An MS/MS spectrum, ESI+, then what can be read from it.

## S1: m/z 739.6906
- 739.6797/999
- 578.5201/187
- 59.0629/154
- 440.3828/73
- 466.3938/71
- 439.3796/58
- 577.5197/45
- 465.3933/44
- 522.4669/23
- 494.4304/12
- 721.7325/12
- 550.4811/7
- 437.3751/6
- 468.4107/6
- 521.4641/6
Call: Ion formula C45H91N2O5+; adduct and structure open. Another ion of the same compound would help confirm this. RT 577 s.

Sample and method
Species: Homo sapiens
Clinical group: bipolar disorder (type I)
Method: positive mode QTOF
Material: fasted plasma
Project: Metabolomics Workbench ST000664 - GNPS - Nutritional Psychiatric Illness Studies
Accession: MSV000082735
